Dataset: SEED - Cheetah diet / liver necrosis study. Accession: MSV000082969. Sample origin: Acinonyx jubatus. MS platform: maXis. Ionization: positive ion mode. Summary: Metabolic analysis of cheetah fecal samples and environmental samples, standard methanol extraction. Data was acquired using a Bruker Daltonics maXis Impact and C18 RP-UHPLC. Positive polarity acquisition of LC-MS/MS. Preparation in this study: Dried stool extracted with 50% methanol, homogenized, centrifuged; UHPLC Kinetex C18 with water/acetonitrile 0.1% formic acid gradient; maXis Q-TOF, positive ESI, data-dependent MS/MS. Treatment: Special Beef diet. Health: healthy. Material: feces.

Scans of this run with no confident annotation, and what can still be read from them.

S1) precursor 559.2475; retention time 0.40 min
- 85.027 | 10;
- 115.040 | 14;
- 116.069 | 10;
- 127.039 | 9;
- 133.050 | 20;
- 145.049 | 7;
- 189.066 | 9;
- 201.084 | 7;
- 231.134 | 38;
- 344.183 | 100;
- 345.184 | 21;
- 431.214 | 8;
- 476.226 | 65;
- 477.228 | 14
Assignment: By mass alone: 116.069 C5H10NO2+. No confident formula. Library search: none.

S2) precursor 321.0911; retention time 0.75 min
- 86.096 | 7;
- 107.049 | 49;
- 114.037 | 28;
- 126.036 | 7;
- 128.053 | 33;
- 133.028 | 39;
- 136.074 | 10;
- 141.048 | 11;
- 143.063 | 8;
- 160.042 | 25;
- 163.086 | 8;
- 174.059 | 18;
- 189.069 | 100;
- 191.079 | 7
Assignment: Ranked ion formulas (unconfirmed): C15H17N2O4S+, score 0.55. Top candidate: [M+H]+ of C15H16N2O4S. Assuming C15H17N2O4S+: peaks explained: 189.069 C7H13N2O2S+, 174.059 C7H12NO2S+, 163.086 C9H11N2O+, 160.042 C6H10NO2S+, 143.063 C6H11N2S+, 141.048 C6H9N2S+, 136.074 C8H10NO+, 133.028 C8H5O2+, 128.053 C6H10NS+, 126.036 C6H8NS+, 114.037 C5H8NS+, 107.049 C7H7O+, 86.096 C5H12N+. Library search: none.

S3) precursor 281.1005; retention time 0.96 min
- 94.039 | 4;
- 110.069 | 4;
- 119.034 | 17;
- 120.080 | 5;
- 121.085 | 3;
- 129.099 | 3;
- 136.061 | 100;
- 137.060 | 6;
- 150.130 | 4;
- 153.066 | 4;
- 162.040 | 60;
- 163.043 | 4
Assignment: [M+H]+ of C10H12N6O4; best candidate, uncertain: 3-hydroxy-2-(7H-purin-6-ylcarbamoylamino)butanoic acid, CC(O)C(NC(=O)Nc1ncnc2nc[nH]c12)C(=O)O. (p = 0.64).
Peak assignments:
162.040 = C6H4N5O+
94.039 = C4H4N3+
Structure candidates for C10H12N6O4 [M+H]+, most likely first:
3-hydroxy-2-(7H-purin-6-ylcarbamoylamino)butanoic acid, CC(O)C(NC(=O)Nc1ncnc2nc[nH]c12)C(=O)O 0.64
not listed 0.36

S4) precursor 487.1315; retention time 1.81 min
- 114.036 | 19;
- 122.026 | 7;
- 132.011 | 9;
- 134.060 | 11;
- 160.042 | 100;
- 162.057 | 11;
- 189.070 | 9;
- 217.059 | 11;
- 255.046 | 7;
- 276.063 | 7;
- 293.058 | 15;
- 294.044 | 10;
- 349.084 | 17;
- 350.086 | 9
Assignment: Ion formula probably C19H27N4O7S2+. (p = 0.69).
Peak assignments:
160.042 = C6H10NO2S+
134.060 = C8H8NO+
132.011 = C4H6NO2S+
122.026 = C3H8NO2S+
114.036 = C5H8NS+

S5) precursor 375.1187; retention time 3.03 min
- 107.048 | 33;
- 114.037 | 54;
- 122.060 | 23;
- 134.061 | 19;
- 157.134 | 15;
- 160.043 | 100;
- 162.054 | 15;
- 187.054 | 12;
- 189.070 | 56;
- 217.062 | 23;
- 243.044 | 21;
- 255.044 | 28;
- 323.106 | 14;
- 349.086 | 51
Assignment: No confident formula. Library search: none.

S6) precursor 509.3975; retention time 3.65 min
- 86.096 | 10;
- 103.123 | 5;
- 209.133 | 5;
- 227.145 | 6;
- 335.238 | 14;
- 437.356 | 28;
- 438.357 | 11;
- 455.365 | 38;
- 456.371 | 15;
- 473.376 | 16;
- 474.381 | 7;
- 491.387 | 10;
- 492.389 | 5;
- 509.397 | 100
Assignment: Ion formula probably C29H53N2O5+. (p = 0.83).
Peak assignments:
509.397 = precursor
491.387 = C29H51N2O4+ (H2O lost)
473.376 = C29H49N2O3+ (2 H2O lost)
455.365 = C29H47N2O2+ (3 H2O lost)
437.356 = C29H45N2O+ (H8O4 lost)
227.145 = C16H19O+
209.133 = C16H17+
103.123 = C5H15N2+
86.096 = C5H12N+

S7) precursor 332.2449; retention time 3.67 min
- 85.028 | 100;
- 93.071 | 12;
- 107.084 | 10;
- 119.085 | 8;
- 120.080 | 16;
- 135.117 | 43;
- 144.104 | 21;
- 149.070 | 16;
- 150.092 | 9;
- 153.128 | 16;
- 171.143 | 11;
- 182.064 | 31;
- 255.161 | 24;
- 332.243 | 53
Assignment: Likely the lipid CAR 10:0;O (C17H33NO5, [M+H]+). (p = 0.85).
Peak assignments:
332.243 = precursor
255.161 = C14H23O4+ (C3H11NO lost)
153.128 = C10H17O+
150.092 = C9H12NO+
135.117 = C10H15+
120.080 = C8H10N+
119.085 = C9H11+
107.084 = C8H11+
93.071 = C7H9+
85.028 = C4H5O2+

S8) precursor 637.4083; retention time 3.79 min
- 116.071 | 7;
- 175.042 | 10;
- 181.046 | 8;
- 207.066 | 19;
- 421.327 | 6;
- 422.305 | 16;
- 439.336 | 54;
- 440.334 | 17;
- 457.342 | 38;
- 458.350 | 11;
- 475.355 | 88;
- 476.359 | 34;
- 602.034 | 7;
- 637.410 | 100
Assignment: Losses from the precursor: C6H10O5 to 475.355, C6H12O6 to 457.342. By mass alone: 116.071 C5H10NO2+. No confident formula. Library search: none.

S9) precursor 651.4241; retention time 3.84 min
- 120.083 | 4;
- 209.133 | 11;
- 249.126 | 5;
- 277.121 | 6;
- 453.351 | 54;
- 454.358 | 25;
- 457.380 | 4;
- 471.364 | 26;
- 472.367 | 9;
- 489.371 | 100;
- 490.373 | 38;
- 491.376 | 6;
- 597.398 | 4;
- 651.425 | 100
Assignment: Losses from the precursor: C6H10O5 to 489.371, C6H12O6 to 471.364. No confident formula. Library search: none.

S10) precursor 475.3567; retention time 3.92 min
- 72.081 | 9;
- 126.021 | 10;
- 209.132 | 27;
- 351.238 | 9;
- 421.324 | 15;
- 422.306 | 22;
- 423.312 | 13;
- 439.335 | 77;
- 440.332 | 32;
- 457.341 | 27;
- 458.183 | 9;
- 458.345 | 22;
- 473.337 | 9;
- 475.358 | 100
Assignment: Losses from the precursor: H2O to 457.341, 2 H2O to 439.335, 3 H2O to 421.324. By mass alone: 72.081 C4H10N+. No confident formula. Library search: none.

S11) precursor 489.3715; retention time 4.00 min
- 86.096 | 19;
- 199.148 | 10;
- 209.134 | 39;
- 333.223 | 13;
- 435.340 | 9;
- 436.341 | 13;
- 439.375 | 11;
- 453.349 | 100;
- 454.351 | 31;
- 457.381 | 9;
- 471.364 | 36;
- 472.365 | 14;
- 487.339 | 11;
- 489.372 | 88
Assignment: Losses from the precursor: 2 H2O to 453.349. By mass alone: 86.096 C5H12N+. Often a marker: 86.096 (leucine or isoleucine immonium); isomers are possible. No confident formula. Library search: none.

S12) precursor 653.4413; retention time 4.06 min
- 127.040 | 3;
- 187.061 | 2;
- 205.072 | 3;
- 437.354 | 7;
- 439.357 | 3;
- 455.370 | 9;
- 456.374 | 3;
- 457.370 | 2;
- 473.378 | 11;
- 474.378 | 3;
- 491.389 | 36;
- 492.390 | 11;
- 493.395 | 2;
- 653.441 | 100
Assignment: Losses from the precursor: C6H10O5 to 491.389, C6H12O6 to 473.378. No confident formula. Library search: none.

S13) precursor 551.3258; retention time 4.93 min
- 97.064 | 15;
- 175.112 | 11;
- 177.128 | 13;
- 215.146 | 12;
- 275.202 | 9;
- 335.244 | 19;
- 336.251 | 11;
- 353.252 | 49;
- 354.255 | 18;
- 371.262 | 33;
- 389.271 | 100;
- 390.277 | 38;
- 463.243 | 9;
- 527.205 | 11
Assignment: Losses from the precursor: C6H10O5 to 389.271, C6H12O6 to 371.262. No confident formula. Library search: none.

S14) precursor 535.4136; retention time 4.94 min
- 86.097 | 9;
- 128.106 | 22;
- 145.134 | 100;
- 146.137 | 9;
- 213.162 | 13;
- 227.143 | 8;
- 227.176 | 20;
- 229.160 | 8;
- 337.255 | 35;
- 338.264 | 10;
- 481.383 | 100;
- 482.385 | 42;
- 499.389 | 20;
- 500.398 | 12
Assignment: C31H55N2O5+; most likely C31H54N2O5 as [M+H]+. No structure assigned. Class: Steroids and steroid derivatives. (p = 0.81).
Peak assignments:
499.389 = C31H51N2O3+ (2 H2O lost)
481.383 = C31H49N2O2+ (3 H2O lost)
229.160 = C16H21O+
227.176 = C12H23N2O2+
227.143 = C16H19O+
145.134 = C7H17N2O+
128.106 = C7H14NO+
86.097 = C5H12N+
Structure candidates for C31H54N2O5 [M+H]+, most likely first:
N-acetyl-cadaverine-CA, CC(=O)NCCCCCNC(=O)CCC(C)C1CCC2C3C(O)CC4CC(O)CCC4(C)C3CC(O)C12C (in silico) 0.10
not listed 0.90

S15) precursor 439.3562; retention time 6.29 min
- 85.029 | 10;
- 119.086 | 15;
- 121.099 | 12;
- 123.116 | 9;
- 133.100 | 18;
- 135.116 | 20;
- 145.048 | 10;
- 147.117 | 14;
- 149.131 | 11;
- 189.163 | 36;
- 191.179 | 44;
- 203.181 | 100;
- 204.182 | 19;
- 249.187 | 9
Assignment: The ion is C30H47O2+. Class: Prenol lipids. This scan alone may not settle the call. (p = 0.98).
Peak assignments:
249.187 = C16H25O2+
203.181 = C15H23+
191.179 = C14H23+
189.163 = C14H21+
149.131 = C11H17+
147.117 = C11H15+
135.116 = C10H15+
133.100 = C10H13+
123.116 = C9H15+
121.099 = C9H13+
119.086 = C9H11+
85.029 = C4H5O2+
